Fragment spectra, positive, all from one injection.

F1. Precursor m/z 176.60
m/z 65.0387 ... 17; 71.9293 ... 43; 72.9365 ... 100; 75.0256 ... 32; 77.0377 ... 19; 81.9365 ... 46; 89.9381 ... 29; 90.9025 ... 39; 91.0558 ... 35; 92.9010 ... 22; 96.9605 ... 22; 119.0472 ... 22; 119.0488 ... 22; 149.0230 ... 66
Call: Reads as inorganic or metal-containing ion. A better scan would help confirm this. Confidence 0.78. RT 6.9 min.

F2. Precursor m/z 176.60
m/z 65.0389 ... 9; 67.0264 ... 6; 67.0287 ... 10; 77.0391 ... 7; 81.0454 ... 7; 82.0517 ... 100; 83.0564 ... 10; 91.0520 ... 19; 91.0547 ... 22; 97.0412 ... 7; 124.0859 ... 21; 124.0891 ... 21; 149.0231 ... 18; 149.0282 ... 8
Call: Unknown. RT 24.3 min.

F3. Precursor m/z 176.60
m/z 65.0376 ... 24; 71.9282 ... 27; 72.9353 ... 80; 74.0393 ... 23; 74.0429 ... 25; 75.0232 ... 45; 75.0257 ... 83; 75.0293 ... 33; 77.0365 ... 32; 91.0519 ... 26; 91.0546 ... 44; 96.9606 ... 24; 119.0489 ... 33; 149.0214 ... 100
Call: Unknown. RT 2.7 min.

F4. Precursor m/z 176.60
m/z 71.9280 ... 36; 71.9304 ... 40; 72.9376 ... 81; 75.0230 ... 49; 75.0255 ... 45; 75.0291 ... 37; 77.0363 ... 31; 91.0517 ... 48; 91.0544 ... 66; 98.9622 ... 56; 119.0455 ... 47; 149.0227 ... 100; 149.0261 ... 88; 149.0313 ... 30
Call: Reads as inorganic or metal-containing ion. A better scan would help confirm this. Confidence 0.78. RT 10.0 min.

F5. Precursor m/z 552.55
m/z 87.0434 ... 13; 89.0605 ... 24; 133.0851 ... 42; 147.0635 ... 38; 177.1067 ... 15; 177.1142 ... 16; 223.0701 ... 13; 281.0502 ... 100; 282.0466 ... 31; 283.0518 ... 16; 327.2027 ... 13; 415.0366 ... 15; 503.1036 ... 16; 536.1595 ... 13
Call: Reads as siloxane background ion. A better scan would help confirm this. Confidence 0.93. RT 19.7 min.

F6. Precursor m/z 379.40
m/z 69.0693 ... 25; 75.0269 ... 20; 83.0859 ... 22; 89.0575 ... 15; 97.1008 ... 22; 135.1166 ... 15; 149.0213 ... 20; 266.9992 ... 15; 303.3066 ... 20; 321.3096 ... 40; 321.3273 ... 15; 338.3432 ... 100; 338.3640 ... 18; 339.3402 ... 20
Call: Low-mass fragments fit 135.1166 C10H15+, 97.1008 C7H13+, 83.0859 C6H11+. RT 19.3 min.

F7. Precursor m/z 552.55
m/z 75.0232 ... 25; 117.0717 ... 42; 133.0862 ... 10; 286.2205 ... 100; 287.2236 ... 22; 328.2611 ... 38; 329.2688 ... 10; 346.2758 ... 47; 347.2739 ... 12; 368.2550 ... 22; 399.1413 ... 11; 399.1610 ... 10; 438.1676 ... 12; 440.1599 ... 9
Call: Low-mass fragments fit 133.0862 C6H13O3+. RT 13.5 min.

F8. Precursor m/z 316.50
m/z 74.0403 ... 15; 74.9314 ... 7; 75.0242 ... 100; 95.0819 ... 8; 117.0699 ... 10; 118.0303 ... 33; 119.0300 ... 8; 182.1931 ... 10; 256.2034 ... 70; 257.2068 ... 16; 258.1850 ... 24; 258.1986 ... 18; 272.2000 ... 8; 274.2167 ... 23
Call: Not annotated. RT 12.1 min.

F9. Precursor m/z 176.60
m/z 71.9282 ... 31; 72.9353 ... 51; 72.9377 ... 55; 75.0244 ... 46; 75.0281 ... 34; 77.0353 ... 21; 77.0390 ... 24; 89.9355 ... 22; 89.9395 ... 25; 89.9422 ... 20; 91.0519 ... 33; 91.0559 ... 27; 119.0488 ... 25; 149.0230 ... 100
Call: Unassigned. RT 1.2 min.

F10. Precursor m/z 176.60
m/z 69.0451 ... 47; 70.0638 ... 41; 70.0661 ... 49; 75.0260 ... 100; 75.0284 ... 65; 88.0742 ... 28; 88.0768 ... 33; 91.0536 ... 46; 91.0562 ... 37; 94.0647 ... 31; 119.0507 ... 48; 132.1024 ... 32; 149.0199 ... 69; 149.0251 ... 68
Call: No confident match or formula. RT 16.2 min.

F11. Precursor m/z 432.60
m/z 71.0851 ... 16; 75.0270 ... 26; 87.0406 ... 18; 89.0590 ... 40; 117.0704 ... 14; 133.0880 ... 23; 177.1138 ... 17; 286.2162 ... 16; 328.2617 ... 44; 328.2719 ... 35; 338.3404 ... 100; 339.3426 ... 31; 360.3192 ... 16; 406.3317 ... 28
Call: Low-mass fragments fit 117.0704 C9H9+. RT 23.8 min.

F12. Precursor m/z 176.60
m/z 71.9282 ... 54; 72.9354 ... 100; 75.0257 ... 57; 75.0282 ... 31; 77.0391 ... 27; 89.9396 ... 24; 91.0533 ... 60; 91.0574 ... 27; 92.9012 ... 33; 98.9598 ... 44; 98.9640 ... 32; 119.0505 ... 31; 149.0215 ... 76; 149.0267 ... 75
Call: Reads as inorganic or metal-containing ion. A better scan would help confirm this. Confidence 0.78. RT 9.5 min.

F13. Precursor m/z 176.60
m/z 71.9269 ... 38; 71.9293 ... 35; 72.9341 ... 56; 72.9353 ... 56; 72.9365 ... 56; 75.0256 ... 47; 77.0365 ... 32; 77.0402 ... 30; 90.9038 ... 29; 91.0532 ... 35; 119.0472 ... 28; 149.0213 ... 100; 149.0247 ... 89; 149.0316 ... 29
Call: Not annotated. RT 1.5 min.

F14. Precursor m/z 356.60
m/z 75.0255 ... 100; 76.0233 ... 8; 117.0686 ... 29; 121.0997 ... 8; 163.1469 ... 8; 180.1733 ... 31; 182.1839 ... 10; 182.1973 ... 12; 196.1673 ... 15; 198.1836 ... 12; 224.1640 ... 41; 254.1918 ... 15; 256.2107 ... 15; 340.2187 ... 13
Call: No annotation. RT 8.6 min.

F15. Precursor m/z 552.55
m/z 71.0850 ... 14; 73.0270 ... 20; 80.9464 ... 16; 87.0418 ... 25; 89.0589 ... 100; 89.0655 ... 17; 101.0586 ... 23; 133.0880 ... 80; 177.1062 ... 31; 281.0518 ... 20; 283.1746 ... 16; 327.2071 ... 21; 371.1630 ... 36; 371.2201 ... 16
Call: Not annotated. RT 23.3 min.

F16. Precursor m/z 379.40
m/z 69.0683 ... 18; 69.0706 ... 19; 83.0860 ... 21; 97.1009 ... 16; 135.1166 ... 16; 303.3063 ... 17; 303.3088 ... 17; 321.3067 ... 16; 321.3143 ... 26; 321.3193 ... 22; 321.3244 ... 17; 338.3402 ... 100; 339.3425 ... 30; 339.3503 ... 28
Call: Low-mass fragments fit 135.1166 C10H15+, 97.1009 C7H13+, 83.0860 C6H11+. RT 17.1 min.

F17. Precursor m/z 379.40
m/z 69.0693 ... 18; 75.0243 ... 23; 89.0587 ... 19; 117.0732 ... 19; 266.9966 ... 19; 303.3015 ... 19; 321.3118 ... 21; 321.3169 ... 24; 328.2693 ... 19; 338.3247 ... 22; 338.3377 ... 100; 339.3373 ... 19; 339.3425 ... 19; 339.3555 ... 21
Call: Unknown. RT 23.1 min.

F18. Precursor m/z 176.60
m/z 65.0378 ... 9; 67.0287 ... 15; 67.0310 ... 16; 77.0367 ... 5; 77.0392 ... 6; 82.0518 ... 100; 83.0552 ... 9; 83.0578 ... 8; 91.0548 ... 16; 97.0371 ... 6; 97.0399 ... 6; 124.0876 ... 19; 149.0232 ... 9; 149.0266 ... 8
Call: Unknown. RT 23.0 min.

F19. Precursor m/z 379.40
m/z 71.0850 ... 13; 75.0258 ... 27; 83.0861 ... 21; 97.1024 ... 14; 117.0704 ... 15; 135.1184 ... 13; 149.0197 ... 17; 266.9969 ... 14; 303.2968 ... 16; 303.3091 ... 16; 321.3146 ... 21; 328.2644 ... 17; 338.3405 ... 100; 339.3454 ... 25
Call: Low-mass fragments fit 117.0704 C9H9+, 83.0861 C6H11+. RT 24.0 min.

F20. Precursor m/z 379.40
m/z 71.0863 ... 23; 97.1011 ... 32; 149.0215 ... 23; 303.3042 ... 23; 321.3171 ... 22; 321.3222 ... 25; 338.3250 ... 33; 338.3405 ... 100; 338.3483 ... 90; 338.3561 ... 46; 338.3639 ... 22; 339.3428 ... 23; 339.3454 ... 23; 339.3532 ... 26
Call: Low-mass fragments fit 97.1011 C7H13+. RT 18.6 min.

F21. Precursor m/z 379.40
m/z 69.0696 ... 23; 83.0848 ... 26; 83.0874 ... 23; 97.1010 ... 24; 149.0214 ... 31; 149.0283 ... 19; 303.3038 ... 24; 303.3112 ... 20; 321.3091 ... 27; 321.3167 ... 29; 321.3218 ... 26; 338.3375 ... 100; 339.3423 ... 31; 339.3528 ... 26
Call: Low-mass fragments fit 97.1010 C7H13+, 69.0696 C5H9+. RT 17.9 min.

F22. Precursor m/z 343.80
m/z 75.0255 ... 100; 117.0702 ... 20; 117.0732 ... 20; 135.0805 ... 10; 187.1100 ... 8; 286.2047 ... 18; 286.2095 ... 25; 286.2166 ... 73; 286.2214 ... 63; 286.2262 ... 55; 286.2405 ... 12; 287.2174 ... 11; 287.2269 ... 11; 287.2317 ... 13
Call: Low-mass fragments fit 135.0805 C9H11O+, 117.0702 C9H9+. RT 6.3 min.

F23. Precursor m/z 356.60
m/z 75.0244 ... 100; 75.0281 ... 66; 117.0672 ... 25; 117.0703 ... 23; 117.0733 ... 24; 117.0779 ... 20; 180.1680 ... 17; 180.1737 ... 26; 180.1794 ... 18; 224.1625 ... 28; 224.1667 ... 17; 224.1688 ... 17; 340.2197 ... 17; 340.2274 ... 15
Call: Low-mass fragments fit 117.0703 C9H9+. RT 8.0 min.

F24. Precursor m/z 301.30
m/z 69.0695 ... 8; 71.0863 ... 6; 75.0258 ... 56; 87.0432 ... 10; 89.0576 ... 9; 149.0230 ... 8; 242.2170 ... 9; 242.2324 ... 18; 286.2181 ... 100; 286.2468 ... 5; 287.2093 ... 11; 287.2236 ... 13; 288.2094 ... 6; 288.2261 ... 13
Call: Low-mass fragments fit 69.0695 C5H9+. RT 16.2 min.

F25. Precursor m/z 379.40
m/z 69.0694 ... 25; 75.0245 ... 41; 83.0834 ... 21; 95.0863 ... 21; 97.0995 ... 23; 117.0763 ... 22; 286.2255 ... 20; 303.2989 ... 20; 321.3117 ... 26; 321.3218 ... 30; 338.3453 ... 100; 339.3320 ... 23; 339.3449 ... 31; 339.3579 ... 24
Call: Unknown. RT 22.0 min.

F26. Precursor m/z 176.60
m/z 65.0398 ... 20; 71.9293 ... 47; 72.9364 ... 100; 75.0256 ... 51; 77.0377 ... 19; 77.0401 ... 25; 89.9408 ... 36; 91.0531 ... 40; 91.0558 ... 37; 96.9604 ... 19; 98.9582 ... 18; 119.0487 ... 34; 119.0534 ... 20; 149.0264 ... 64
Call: No annotation. RT 5.4 min.

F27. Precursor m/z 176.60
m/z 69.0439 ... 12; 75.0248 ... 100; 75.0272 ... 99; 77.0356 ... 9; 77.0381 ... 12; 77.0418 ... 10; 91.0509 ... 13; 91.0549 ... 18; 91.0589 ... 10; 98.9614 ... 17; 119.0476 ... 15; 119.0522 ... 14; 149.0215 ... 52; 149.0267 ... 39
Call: No annotation. RT 14.6 min.

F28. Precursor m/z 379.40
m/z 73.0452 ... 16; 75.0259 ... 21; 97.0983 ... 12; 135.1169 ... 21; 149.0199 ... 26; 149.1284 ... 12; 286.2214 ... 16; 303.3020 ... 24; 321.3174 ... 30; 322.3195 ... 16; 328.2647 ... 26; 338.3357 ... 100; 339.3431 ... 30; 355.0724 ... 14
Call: Low-mass fragments fit 149.1284 C6H17N2O2+, 135.1169 C10H15+. RT 20.6 min.

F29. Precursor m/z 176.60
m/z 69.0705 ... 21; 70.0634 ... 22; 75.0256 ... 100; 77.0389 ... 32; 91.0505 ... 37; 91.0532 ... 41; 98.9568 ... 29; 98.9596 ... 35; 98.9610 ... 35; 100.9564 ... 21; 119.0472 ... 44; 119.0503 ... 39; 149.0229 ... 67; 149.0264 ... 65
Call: No annotation. RT 12.2 min.

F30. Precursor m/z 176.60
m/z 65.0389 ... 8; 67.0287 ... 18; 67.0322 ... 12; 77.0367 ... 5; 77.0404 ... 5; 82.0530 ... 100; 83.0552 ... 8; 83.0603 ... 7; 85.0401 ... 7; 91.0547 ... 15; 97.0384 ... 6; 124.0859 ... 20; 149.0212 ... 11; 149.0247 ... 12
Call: No confident match or formula. RT 18.9 min.

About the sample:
Source given for the study: Water
Sample: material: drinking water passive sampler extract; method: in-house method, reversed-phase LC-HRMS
